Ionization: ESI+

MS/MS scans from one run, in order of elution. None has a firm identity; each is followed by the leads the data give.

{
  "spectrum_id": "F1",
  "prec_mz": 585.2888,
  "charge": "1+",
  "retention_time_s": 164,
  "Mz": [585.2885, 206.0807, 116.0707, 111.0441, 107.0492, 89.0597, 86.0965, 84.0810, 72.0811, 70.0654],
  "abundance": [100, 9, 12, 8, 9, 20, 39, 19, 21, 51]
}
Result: Fragments with one fitting formula: 116.0707 C5H10NO2+, 111.0441 C6H7O2+, 107.0492 C7H7O+, 89.0597 C4H9O2+, 86.0965 C5H12N+, 84.0810 C5H10N+, 72.0811 C4H10N+, 70.0654 C4H8N+. Commonly read as 89.0597 (polyethylene glycol unit), 86.0965 (leucine or isoleucine immonium), 84.0810 (lysine or pipecolate immonium), though other structures fit. No formula scored well. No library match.

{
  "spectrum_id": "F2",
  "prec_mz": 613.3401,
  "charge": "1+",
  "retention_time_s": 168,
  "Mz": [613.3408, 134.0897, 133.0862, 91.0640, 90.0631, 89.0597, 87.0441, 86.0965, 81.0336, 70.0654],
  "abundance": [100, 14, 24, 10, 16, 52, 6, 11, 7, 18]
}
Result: Fragments with one fitting formula: 133.0862 C6H13O3+, 89.0597 C4H9O2+, 87.0441 C4H7O2+, 86.0965 C5H12N+, 81.0336 C5H5O+, 70.0654 C4H8N+. Commonly read as 133.0862 (polyethylene glycol unit), 89.0597 (polyethylene glycol unit), 86.0965 (leucine or isoleucine immonium), though other structures fit. No formula scored well. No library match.

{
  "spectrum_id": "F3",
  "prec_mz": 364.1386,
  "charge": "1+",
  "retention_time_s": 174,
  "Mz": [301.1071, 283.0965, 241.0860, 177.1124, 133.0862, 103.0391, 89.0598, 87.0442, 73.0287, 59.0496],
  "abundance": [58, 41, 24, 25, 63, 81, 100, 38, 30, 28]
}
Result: C18H22NO7+; most likely C18H18O7 as [M+NH4]+. No structure assigned. A better scan would help confirm this. (p = 0.90).
Peak assignments: 59.0496 C3H7O+; 73.0287 C3H5O2+; 87.0442 C4H7O2+; 89.0598 C4H9O2+; 103.0391 C4H7O3+; 133.0862 C6H13O3+; 177.1124 C8H17O4+ loss of C10H5NO3; 241.0860 C15H13O3+ loss of C3H9NO4; 283.0965 C17H15O4+ loss of CH7NO3; 301.1071 C17H17O5+ loss of CH5NO2

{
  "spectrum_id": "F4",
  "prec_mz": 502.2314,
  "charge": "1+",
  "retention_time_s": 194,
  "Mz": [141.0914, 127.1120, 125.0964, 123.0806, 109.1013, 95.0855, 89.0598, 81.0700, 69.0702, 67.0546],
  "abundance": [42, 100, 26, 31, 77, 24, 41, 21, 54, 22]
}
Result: Fragments with one fitting formula: 141.0914 C8H13O2+, 127.1120 C8H15O+, 125.0964 C8H13O+, 123.0806 C8H11O+, 109.1013 C8H13+, 95.0855 C7H11+, 89.0598 C4H9O2+, 81.0700 C6H9+, 69.0702 C5H9+, 67.0546 C5H7+. Commonly read as 89.0598 (polyethylene glycol unit), though other structures fit. Candidate ion formulas, none certain: C20H40NO11S+ (97% of fragment height). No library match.

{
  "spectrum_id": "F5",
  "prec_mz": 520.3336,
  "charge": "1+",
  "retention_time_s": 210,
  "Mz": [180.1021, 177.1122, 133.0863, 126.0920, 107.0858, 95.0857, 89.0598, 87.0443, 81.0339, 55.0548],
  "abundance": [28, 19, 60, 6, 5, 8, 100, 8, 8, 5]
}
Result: Tentative composition C22H50NO12+. (p = 0.82).
Peak assignments: 55.0548 C4H7+; 81.0339 C5H5O+; 87.0443 C4H7O2+; 89.0598 C4H9O2+; 95.0857 C7H11+; 107.0858 C8H11+; 133.0863 C6H13O3+; 177.1122 C8H17O4+; 180.1021 C10H14NO2+

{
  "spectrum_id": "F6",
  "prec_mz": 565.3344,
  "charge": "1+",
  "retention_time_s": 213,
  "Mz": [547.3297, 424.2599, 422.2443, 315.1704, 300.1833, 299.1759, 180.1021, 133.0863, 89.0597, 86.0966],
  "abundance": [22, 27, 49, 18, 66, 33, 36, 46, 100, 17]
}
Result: Fragments with one fitting formula: 133.0863 C6H13O3+, 89.0597 C4H9O2+, 86.0966 C5H12N+. Commonly read as 133.0863 (polyethylene glycol unit), 89.0597 (polyethylene glycol unit), 86.0966 (leucine or isoleucine immonium), though other structures fit. No formula scored well. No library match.

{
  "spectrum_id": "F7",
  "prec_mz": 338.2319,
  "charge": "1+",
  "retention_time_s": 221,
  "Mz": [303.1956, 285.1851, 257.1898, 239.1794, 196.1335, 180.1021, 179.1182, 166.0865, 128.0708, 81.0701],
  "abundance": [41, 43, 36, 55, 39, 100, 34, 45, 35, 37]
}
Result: A weak lead: CAR 12:3, C19H31NO4, [M+H]+. A better scan would help confirm this. (p = 0.61).
Peak assignments: 81.0701 C6H9+; 128.0708 C6H10NO2+; 166.0865 C9H12NO2+ loss of C10H20O2; 180.1021 C10H14NO2+ loss of C9H18O2; 196.1335 C11H18NO2+ loss of C8H14O2; 239.1794 C18H23+ loss of CH9NO4; 257.1898 C18H25O+ loss of CH7NO3; 285.1851 C19H25O2+ loss of 2 H2O + NH3; 303.1956 C19H27O3+ loss of H2O + NH3

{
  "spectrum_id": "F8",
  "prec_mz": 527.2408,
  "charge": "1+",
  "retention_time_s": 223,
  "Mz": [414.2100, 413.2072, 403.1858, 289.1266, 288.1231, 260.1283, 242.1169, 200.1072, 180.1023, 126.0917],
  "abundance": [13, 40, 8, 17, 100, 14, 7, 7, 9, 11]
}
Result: Fragments with one fitting formula: 126.0917 C7H12NO+. No formula scored well. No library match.

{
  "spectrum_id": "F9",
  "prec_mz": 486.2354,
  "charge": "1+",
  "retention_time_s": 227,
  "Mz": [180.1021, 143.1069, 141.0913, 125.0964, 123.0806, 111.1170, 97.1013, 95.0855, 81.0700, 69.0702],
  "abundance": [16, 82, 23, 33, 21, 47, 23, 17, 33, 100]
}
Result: Fragments with one fitting formula: 143.1069 C8H15O2+, 141.0913 C8H13O2+, 125.0964 C8H13O+, 123.0806 C8H11O+, 111.1170 C8H15+, 97.1013 C7H13+, 95.0855 C7H11+, 81.0700 C6H9+, 69.0702 C5H9+. No formula scored well. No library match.

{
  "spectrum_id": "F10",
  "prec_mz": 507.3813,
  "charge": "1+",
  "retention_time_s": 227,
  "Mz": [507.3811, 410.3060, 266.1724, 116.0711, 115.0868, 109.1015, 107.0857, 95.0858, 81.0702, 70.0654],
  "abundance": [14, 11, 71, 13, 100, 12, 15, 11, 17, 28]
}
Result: Fragments with one fitting formula: 116.0711 C5H10NO2+, 115.0868 C5H11N2O+, 109.1015 C8H13+, 107.0857 C8H11+, 95.0858 C7H11+, 81.0702 C6H9+, 70.0654 C4H8N+. Commonly read as 70.0654 (proline immonium), though other structures fit. No formula scored well. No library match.

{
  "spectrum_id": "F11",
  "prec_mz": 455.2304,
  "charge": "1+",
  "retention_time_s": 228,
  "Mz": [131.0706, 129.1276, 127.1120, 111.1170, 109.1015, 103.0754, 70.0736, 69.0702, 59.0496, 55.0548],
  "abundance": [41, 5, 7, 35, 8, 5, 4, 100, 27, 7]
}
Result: Fragments with one fitting formula: 131.0706 C6H11O3+, 127.1120 C8H15O+, 111.1170 C8H15+, 109.1015 C8H13+, 103.0754 C5H11O2+, 69.0702 C5H9+, 59.0496 C3H7O+, 55.0548 C4H7+. No formula scored well. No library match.

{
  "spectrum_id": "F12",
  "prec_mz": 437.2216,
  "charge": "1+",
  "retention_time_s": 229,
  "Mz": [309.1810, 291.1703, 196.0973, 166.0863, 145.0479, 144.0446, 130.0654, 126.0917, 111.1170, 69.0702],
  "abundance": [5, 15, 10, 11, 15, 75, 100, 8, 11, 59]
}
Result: Fragments with one fitting formula: 130.0654 C9H8N+, 126.0917 C7H12NO+, 111.1170 C8H15+, 69.0702 C5H9+. Commonly read as 130.0654 (indole methylene), though other structures fit. Candidate ion formulas, none certain: C21H33N4O4S+ (98% of fragment height). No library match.

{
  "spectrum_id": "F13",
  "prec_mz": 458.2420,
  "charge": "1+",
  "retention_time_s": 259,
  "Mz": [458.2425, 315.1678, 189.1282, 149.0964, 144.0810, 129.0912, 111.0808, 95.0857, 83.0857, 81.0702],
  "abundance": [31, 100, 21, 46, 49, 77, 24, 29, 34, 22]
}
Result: Fragments with one fitting formula: 149.0964 C10H13O+, 144.0810 C10H10N+, 129.0912 C7H13O2+, 111.0808 C7H11O+, 95.0857 C7H11+, 83.0857 C6H11+, 81.0702 C6H9+. No formula scored well. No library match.

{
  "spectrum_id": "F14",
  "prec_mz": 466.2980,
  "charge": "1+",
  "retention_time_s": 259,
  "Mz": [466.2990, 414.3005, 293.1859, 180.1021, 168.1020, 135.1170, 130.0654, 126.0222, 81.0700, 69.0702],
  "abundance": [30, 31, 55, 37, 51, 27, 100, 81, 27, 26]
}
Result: Likely Taurolithocholic acid, CC(CCC(=O)NCCS(=O)(=O)O)C1CCC2C3CCC4CC(O)CCC4(C)C3CCC12C or a close isomer (C26H45NO5S, [M+H-H2O]+). (p = 0.89).
Peak assignments: 69.0702 C5H9+; 81.0700 C6H9+; 126.0222 C2H8NO3S+; 130.0654 C9H8N+; 135.1170 C10H15+; 168.1020 C9H14NO2+; 180.1021 C10H14NO2+; 414.3005 C26H40NO3+ loss of H4OS; 466.2990 C26H44NO4S+ (precursor)
Candidates for C26H45NO5S [M+H-H2O]+, with the chance of each: Taurolithocholic acid, CC(CCC(=O)NCCS(=O)(=O)O)C1CCC2C3CCC4CC(O)CCC4(C)C3CCC12C: 0.33; CC(CCC(=O)NCCS(=O)(=O)O)C1CCC2C3C(O)CC4CCCCC4(C)C3CCC12C: 0.04; other: 0.63

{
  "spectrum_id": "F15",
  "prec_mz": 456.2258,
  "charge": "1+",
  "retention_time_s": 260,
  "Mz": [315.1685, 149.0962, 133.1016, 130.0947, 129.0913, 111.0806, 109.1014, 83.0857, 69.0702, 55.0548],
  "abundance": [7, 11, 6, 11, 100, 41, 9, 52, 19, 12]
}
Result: Fragments with one fitting formula: 149.0962 C10H13O+, 133.1016 C10H13+, 129.0913 C7H13O2+, 111.0806 C7H11O+, 109.1014 C8H13+, 83.0857 C6H11+, 69.0702 C5H9+, 55.0548 C4H7+. Candidate ion formulas, none certain: C19H38NO9S+ (91% of fragment height). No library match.

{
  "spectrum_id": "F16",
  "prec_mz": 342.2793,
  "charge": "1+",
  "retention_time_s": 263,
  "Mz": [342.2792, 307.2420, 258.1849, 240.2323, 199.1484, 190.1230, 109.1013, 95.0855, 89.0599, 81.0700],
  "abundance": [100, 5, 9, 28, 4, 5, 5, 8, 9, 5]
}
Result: Tentative composition C23H36NO+. (p = 0.59).
Peak assignments: 81.0700 C6H9+; 95.0855 C7H11+; 109.1013 C8H13+; 190.1230 C12H16NO+ loss of C11H20; 199.1484 C15H19+ loss of C8H17NO; 240.2323 C15H30NO+ loss of C8H6; 258.1849 C17H24NO+ loss of C6H12; 307.2420 C23H31+ loss of H2O + NH3; 342.2792 C23H36NO+ (precursor)
Candidates for C23H35NO [M+H]+, with the chance of each: CC(C=CC1=C(C)CCCC1(C)C)=CC=CC(C)=CC(=O)NC(C)C: 0.06; CCCNC(=O)C=C(C)C=CC=C(C)C=CC1=C(C)CCCC1(C)C: 0.03; CC(C=CC=C(C)C=CC1=C(C)CCCC1(C)C)=CC=CNCCO: 0.03; other: 0.88

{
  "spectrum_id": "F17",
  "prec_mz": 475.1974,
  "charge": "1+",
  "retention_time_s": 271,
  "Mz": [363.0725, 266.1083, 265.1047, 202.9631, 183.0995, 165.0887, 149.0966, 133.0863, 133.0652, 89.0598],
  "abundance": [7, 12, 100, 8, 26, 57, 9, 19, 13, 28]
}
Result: C20H36NaO9S+; most likely C20H36O9S as [M+Na]+. No structure assigned. Likely class: Fatty Acyls. (p = 0.82).
Peak assignments: 89.0598 C4H9O2+; 133.0652 C9H9O+; 133.0863 C6H13O3+; 149.0966 C10H13O+; 165.0887 C8H14NaO2+; 183.0995 C8H16NaO3+; 202.9631 C4H4NaO6S+; 265.1047 C12H18NaO5+; 363.0725 C12H20NaO9S+ loss of C8H16

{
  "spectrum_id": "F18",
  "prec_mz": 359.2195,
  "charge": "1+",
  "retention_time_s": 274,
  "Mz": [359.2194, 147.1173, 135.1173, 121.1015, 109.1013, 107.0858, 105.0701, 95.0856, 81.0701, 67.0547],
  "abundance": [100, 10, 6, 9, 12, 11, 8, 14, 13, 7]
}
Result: Tentative composition C20H32NaO4+. (p = 0.73).
Peak assignments: 67.0547 C5H7+; 81.0701 C6H9+; 95.0856 C7H11+; 105.0701 C8H9+; 107.0858 C8H11+; 109.1013 C8H13+; 121.1015 C9H13+; 135.1173 C10H15+; 147.1173 C11H15+; 359.2194 C20H32NaO4+ (precursor)

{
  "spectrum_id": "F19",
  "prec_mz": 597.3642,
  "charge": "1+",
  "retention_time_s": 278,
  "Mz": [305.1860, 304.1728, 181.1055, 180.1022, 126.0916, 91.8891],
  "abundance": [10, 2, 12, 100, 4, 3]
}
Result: [M+H]+ of C33H48N4O6, probably Stercobilinogen, CCC1C(=O)NC(Cc2[nH]c(Cc3[nH]c(CC4NC(=O)C(C)C4CC)c(C)c3CCC(=O)O)c(CCC(=O)O)c2C)C1C. Likely class: Tetrapyrroles and derivatives. (p = 0.70).
Peak assignments: 180.1022 C10H14NO2+; 305.1860 C17H25N2O3+
Candidates for C33H48N4O6 [M+H]+, with the chance of each: Stercobilinogen, CCC1C(=O)NC(Cc2[nH]c(Cc3[nH]c(CC4NC(=O)C(C)C4CC)c(C)c3CCC(=O)O)c(CCC(=O)O)c2C)C1C: 0.70; other: 0.30

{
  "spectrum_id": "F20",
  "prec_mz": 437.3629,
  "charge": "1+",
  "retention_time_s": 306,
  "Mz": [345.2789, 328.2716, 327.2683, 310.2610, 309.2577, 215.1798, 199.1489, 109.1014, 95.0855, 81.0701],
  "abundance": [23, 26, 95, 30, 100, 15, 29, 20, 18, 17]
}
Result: C27H49O4+; most likely C27H48O4 as [M+H]+. No structure assigned. Much of the strong signal is not assigned to this ion.

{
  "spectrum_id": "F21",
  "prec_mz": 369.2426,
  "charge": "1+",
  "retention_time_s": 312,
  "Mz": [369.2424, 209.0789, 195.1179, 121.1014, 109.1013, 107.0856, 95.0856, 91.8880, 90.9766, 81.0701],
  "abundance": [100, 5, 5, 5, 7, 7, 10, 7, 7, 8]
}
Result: Tentative composition C24H33O3+. (p = 0.86).
Peak assignments: 81.0701 C6H9+; 95.0856 C7H11+; 107.0856 C8H11+; 109.1013 C8H13+; 121.1014 C9H13+; 195.1179 C15H15+ loss of C9H18O3; 369.2424 C24H33O3+ (precursor)

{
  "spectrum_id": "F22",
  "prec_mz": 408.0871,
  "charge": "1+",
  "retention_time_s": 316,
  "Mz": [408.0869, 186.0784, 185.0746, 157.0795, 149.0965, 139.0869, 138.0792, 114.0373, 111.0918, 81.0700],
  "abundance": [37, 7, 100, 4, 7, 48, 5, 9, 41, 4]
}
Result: Tentative composition C18H22N3O2S3+. (p = 0.69).
Peak assignments: 81.0700 C6H9+; 111.0918 C6H11N2+; 114.0373 C5H8NS+; 139.0869 C7H11N2O+; 149.0965 C10H13O+; 157.0795 C7H13N2S+; 185.0746 C8H13N2OS+; 408.0869 C18H22N3O2S3+ (precursor)
Candidates for C18H21N3O2S3 [M+H]+, with the chance of each: CN1C2SCC1(C)C(=O)N1C2CSC1C1CSC(c2ccccc2O)=N1 (in silico): 0.17; other: 0.83

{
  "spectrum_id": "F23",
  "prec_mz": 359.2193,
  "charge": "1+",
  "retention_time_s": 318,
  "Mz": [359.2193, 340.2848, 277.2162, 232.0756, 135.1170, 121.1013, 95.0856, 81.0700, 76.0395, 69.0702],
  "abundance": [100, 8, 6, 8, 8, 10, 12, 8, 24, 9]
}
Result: Tentative composition C20H32NaO4+. (p = 0.57).
Peak assignments: 69.0702 C5H9+; 81.0700 C6H9+; 95.0856 C7H11+; 121.1013 C9H13+; 135.1170 C10H15+; 277.2162 C18H29O2+ loss of C2H3NaO2; 359.2193 C20H32NaO4+ (precursor)

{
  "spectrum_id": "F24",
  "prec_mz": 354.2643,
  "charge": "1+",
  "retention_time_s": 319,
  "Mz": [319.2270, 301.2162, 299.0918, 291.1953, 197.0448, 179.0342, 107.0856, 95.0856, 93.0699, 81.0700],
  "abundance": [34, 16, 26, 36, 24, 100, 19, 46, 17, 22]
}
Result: Tentative composition C20H36NO4+. (p = 0.83).
Peak assignments: 81.0700 C6H9+; 93.0699 C7H9+; 95.0856 C7H11+; 107.0856 C8H11+; 291.1953 C18H27O3+ loss of C2H9NO; 301.2162 C20H29O2+ loss of 2 H2O + NH3; 319.2270 C20H31O3+ loss of H2O + NH3

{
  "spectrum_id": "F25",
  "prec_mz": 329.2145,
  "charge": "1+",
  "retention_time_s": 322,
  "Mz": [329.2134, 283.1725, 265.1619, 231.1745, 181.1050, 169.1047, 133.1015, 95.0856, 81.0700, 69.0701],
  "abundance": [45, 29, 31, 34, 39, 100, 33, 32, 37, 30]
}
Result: Tentative composition C18H33O3S+. The call may need more than this one scan. (p = 0.59).
Peak assignments: 69.0701 C5H9+; 81.0700 C6H9+; 95.0856 C7H11+; 133.1015 C10H13+ loss of C8H20O3S; 169.1047 C10H17S+ loss of C8H16O3; 181.1050 C11H17S+ loss of C7H16O3; 231.1745 C16H23O+ loss of C2H10O2S; 265.1619 C16H25OS+ loss of C2H8O2; 283.1725 C16H27O2S+ loss of C2H6O; 329.2134 C18H33O3S+ (precursor)

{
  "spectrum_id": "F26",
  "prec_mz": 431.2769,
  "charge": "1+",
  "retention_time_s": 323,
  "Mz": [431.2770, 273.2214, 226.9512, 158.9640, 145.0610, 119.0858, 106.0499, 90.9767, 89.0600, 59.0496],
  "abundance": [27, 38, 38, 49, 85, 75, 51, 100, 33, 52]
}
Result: Fragments with one fitting formula: 145.0610 C5H9N2O3+, 119.0858 C9H11+, 106.0499 C3H8NO3+, 89.0600 C4H9O2+, 59.0496 C3H7O+. Commonly read as 89.0600 (polyethylene glycol unit), though other structures fit. No formula scored well. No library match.

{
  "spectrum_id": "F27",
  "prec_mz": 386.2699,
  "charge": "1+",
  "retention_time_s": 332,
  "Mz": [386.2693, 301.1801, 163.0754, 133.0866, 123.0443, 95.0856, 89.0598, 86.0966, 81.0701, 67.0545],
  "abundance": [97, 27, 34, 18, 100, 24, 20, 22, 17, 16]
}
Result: Fragments with one fitting formula: 133.0866 C6H13O3+, 123.0443 C7H7O2+, 95.0856 C7H11+, 89.0598 C4H9O2+, 86.0966 C5H12N+, 81.0701 C6H9+, 67.0545 C5H7+. Commonly read as 133.0866 (polyethylene glycol unit), 89.0598 (polyethylene glycol unit), 86.0966 (leucine or isoleucine immonium), though other structures fit. No formula scored well. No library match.

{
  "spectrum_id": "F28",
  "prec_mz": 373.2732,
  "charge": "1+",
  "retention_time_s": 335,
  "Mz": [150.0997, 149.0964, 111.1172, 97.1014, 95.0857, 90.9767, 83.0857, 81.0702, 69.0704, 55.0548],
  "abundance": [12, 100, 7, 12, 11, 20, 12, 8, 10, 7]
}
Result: Tentative composition C24H37O3+. (p = 0.61).
Peak assignments: 55.0548 C4H7+; 69.0704 C5H9+; 81.0702 C6H9+; 83.0857 C6H11+; 95.0857 C7H11+; 97.1014 C7H13+; 111.1172 C8H15+; 149.0964 C10H13O+

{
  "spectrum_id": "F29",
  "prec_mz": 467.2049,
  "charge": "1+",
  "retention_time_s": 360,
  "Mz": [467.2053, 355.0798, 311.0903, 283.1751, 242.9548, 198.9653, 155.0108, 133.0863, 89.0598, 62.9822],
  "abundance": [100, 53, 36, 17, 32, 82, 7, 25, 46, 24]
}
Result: Fragments with one fitting formula: 133.0863 C6H13O3+, 89.0598 C4H9O2+. Commonly read as 133.0863 (polyethylene glycol unit), 89.0598 (polyethylene glycol unit), though other structures fit. No formula scored well. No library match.

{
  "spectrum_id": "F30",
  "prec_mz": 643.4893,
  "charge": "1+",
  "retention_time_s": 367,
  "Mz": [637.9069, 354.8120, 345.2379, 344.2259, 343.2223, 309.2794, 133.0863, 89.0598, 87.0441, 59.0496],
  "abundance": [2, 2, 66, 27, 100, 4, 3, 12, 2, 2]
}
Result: Candidate ion formulas, none certain: C35H67N2O8+ (75% of fragment height). If C35H67N2O8+: assigned ions: 345.2379 C17H33N2O5+, 343.2223 C17H31N2O5+. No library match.

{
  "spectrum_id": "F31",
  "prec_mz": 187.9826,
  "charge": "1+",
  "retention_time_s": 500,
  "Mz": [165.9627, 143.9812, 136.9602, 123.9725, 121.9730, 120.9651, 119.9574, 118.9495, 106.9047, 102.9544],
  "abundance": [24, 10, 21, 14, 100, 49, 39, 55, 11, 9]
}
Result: Reads as inorganic or metal-containing ion. (p = 0.80)
